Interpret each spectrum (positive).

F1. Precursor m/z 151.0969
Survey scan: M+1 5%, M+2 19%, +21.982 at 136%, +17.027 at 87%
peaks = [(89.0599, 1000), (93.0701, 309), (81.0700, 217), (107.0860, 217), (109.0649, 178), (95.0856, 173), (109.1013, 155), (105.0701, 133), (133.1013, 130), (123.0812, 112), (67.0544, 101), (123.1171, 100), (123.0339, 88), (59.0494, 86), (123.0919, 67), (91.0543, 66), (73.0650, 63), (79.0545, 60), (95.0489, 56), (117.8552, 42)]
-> Likely formula C6H14O4 ([M+H]+, ion C6H15O4+). tR 940 s. CE 40.

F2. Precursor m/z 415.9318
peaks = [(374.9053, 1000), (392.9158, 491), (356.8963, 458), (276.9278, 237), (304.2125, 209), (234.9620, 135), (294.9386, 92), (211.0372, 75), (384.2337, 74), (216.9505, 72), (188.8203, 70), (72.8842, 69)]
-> Reads as inorganic or metal-containing ion. Estimated probability 0.80. tR 939 s. CE 40.

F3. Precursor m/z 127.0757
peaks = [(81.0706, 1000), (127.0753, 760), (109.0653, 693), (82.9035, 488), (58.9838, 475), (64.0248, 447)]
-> Likely formula C7H10O2 ([M+H]+, ion C7H11O2+). Estimated probability 0.78. The spectrum may be mixed. tR 940 s. CE 40.
Possible structures for C7H10O2 [M+H]+ (probability): 0.31 1-Cyclohexene-1-carboxylic acid, O=C(O)C1=CCCCC1 | 0.04 5,5-dimethyl-3-methylenedihydrofuran-2-one, C=C1CC(C)(C)OC1=O | 0.65 not listed
Annotated peaks: 127.0753: precursor | 109.0653: C7H9O+ | 81.0706: C6H9+

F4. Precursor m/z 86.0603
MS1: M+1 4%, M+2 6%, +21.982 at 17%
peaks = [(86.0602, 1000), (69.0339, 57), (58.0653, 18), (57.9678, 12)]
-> Likely formula C4H7NO ([M+H]+, ion C4H8NO+). Estimated probability 0.71. tR 943 s. CE 40.
Possible structures for C4H7NO [M+H]+ (probability): 0.30 Methacrylamide, C=C(C)C(N)=O | 0.06 crotonoamide, CC=CC(N)=O | 0.05 3-methyl-2H-oxet-2-amine, CC1=COC1N | 0.59 not listed
Annotated peaks: 86.0602: precursor | 69.0339: C4H5O+ | 58.0653: C3H8N+

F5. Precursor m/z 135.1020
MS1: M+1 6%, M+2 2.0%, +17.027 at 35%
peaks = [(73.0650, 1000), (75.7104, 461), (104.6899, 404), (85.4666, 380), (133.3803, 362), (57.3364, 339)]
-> Composition C6H15O3+; not identified further. This scan alone may not settle the call. Much of the strong signal is not assigned to this ion. tR 939 s. CE 40.

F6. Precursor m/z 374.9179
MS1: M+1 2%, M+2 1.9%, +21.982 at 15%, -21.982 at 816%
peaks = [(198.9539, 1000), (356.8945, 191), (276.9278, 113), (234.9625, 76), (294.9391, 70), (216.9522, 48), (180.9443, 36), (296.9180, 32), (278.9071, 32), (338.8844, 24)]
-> Reads as inorganic or metal-containing ion. Estimated probability 0.80. tR 939 s. CE 40.

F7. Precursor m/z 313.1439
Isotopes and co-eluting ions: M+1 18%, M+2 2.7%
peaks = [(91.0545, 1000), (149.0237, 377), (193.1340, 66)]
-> [M+H]+ of C19H20O4; probably Benzyl butyl phthalate, CCCCOC(=O)c1ccccc1C(=O)OCc1ccccc1 or a near isomer. Class: Benzene and substituted derivatives. Estimated probability 0.86. tR 941 s. CE 40.
Possible structures for C19H20O4 [M+H]+ (probability): 0.86 Benzyl butyl phthalate, CCCCOC(=O)c1ccccc1C(=O)OCc1ccccc1 | 0.14 not listed
Annotated peaks: 149.0237: C8H5O3+ | 91.0545: C7H7+

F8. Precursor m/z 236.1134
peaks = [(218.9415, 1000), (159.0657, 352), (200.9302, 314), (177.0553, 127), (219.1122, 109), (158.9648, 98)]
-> Composition C9H18NO6+; not identified further. Much of the strong signal is not assigned to this ion. The spectrum may be mixed. tR 941 s. CE 40.

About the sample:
MS platform: Thermo Q Exactive HF-X Orbitrap
Preparation in this study: Serum extracted with 10 volumes ice-cold 80% methanol with 13C6-hippuric acid internal standard; HILIC (SeQuant ZIC-pHILIC) LC-MS on Q Exactive HF-X, full MS with polarity switching; pooled QC with data-dependent MS/MS.
This injection: method: positive ion data-dependent MS/MS; run type: pooled QC; chromatography: HILIC; SeQuant ZIC- pHILIC (150 x 2.1mm,5um); material: Blood (serum)
Title: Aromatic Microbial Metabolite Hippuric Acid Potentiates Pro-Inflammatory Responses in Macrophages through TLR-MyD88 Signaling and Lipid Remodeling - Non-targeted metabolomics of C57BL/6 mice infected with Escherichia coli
